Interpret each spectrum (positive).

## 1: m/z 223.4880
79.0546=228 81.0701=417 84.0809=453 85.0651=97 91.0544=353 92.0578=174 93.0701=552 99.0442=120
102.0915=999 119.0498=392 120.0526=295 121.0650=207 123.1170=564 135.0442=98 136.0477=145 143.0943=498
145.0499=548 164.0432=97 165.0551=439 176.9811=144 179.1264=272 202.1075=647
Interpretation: Not annotated. Observed at 469 s.

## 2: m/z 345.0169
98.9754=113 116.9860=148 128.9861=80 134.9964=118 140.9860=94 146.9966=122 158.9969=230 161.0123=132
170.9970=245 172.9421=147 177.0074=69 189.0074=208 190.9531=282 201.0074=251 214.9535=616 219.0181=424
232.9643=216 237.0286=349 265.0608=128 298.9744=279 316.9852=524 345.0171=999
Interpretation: Reads as metal adduct ion. Observed at 110 s.

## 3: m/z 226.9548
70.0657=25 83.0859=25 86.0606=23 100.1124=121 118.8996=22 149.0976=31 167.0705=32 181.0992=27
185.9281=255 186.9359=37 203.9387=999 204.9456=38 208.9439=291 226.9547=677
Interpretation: Reads as inorganic or metal-containing ion. Observed at 318 s.

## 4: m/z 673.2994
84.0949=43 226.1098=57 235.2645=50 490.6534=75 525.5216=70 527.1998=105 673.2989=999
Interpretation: Composition C38H42N4NaO6+; not identified further. Another ion of the same compound would help confirm this. Observed at 920 s.

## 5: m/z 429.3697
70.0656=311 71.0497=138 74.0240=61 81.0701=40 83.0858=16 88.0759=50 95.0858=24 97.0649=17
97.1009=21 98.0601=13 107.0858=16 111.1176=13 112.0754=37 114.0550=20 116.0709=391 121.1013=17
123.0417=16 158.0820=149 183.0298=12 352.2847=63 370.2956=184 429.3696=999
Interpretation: Ion formula probably C24H49N2O4+. Observed at 600 s.
Fragment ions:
70.0656 C4H8N+
71.0497 C4H7O+
74.0240 C2H4NO2+
81.0701 C6H9+
83.0858 C6H11+
88.0759 C4H10NO+
95.0858 C7H11+
97.0649 C6H9O+
97.1009 C7H13+
112.0754 C6H10NO+
114.0550 C5H8NO2+
116.0709 C5H10NO2+
121.1013 C9H13+
158.0820 C7H12NO3+
352.2847 C21H38NO3+ (loss of C3H11NO)
370.2956 C21H40NO4+ (loss of C3H9N)
429.3696 C24H49N2O4+ (precursor)

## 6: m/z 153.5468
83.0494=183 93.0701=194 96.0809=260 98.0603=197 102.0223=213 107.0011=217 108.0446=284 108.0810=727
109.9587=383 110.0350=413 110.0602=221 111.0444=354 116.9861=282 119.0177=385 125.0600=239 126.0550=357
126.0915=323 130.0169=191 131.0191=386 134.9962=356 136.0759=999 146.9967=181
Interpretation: Not annotated. Observed at 76 s.

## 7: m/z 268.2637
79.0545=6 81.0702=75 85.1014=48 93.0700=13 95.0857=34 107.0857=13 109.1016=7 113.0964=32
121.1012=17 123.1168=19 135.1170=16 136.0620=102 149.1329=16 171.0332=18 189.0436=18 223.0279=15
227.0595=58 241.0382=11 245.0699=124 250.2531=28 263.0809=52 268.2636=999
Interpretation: Ion formula probably C17H34NO+. Observed at 547 s.

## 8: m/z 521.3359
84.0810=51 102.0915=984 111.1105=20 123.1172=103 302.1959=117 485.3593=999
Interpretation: Mass differences fit HCl to 485.3593. Fragments with one fitting formula: 123.1172 C9H15+, 84.0810 C5H10N+. Observed at 448 s.

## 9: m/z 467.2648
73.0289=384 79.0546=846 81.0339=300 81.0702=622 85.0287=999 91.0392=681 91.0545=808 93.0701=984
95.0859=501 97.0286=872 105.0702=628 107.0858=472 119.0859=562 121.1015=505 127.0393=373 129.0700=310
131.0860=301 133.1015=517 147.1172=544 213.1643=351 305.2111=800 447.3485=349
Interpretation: Probably MGMG 16:4, C25H40O9, as [M+H-H2O]+. Observed at 646 s.
Fragment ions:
73.0289 C3H5O2+
79.0546 C6H7+
81.0339 C5H5O+
81.0702 C6H9+
85.0287 C4H5O2+
91.0392 C3H7O3+
91.0545 C7H7+
93.0701 C7H9+
95.0859 C7H11+
97.0286 C5H5O2+
105.0702 C8H9+
107.0858 C8H11+
119.0859 C9H11+
121.1015 C9H13+
127.0393 C6H7O3+
129.0700 C10H9+
131.0860 C10H11+
133.1015 C10H13+
147.1172 C11H15+
213.1643 C16H21+
305.2111 C19H29O3+ (loss of C6H10O5)

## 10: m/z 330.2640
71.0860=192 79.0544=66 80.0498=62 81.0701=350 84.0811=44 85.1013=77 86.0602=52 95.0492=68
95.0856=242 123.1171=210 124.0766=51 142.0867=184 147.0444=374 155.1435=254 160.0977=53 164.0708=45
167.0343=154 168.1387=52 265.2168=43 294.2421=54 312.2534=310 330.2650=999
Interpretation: Ion C18H36NO4+, likely [M+H]+ of C18H35NO4; structure open. Observed at 554 s.
Fragment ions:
71.0860 C5H11+
79.0544 C6H7+
80.0498 C5H6N+
81.0701 C6H9+
84.0811 C5H10N+
85.1013 C6H13+
86.0602 C4H8NO+
95.0492 C6H7O+
95.0856 C7H11+
123.1171 C9H15+
124.0766 C7H10NO+
142.0867 C7H12NO2+ (loss of C11H24O2)
155.1435 C10H19O+ (loss of C8H17NO3)
160.0977 C7H14NO3+ (loss of C11H22O)
168.1387 C10H18NO+ (loss of C8H18O3)
265.2168 C17H29O2+ (loss of CH7NO2)
294.2421 C18H32NO2+ (loss of 2 H2O)
312.2534 C18H34NO3+ (loss of H2O)
330.2650 C18H36NO4+ (precursor)

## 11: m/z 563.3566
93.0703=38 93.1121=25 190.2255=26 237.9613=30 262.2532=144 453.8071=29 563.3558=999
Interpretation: Ion formula probably C30H52NaO8+. A better scan would help confirm this. Observed at 882 s.

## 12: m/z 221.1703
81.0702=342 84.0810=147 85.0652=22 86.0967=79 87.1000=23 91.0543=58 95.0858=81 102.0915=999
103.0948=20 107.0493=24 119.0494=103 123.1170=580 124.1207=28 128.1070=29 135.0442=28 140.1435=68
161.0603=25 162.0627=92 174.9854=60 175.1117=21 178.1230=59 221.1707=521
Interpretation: Fragments with one fitting formula: 86.0967 C5H12N+. Observed at 451 s.

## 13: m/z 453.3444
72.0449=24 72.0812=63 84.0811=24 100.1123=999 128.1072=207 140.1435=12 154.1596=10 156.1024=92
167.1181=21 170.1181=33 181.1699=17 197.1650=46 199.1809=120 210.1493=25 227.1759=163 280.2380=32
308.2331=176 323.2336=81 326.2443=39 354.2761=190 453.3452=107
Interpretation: Ion formula probably C24H45N4O4+. Class: Carboxylic acids and derivatives. Observed at 706 s.
Fragment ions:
72.0812 C4H10N+
100.1123 C6H14N+
128.1072 C7H14NO+
156.1024 C8H14NO2+
197.1650 C11H21N2O+
199.1809 C11H23N2O+
227.1759 C12H23N2O2+
308.2331 C17H30N3O2+ (loss of C7H15NO2)
323.2336 C18H31N2O3+ (loss of C6H14N2O)
354.2761 C19H36N3O3+ (loss of C5H9NO)
453.3452 C24H45N4O4+ (precursor)

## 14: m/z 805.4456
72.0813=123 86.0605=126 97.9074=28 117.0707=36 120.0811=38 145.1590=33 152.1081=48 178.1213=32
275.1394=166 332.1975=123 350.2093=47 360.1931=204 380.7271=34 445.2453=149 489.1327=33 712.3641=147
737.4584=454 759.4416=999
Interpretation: Mass differences fit CH2O2 to 759.4416. Fragments with one fitting formula: 86.0605 C4H8NO+, 72.0813 C4H10N+. Observed at 698 s.

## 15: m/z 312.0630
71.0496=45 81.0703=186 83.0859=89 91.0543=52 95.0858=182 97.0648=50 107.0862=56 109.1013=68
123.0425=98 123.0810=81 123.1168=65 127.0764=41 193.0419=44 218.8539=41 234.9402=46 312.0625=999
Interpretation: Fragments with one fitting formula: 127.0764 C7H11O2+, 123.0810 C8H11O+, 109.1013 C8H13+, 107.0862 C8H11+, 95.0858 C7H11+, 91.0543 C7H7+, 83.0859 C6H11+, 81.0703 C6H9+, 71.0496 C4H7O+. Often a marker: 91.0543 (benzyl or tropylium); isomers are possible. Observed at 616 s.

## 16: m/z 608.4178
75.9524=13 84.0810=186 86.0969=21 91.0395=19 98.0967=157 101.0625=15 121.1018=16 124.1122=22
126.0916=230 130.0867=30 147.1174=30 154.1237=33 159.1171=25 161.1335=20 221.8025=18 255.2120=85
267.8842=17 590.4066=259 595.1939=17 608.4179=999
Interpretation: Mass differences fit H2O to 590.4066. Tentative formulas, best first: C34H58NO8+ (85% of fragment height); C31H62NO8S+ (85% of fragment height). The first would be C34H57NO8 as [M+H]+. If C34H58NO8+: fragment formulas: 590.4066 C34H56NO7+, 255.2120 C19H27+, 161.1335 C12H17+, 159.1171 C12H15+, 154.1237 C9H16NO+, 147.1174 C11H15+, 130.0867 C6H12NO2+, 126.0916 C7H12NO+, 124.1122 C8H14N+, 121.1018 C9H13+, 98.0967 C6H12N+, 91.0395 C3H7O3+, 86.0969 C5H12N+, 84.0810 C5H10N+. Observed at 499 s.

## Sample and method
Organism or sample type: Solanum lycopersicum
Acquired on: Q Exactive
Extract: moist swab (50% ethanol)
Material: Surface
Method: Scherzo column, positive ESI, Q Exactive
Data set: Tomato Endophyte Positive Mode
Tags: Tomato, Endophyte
MassIVE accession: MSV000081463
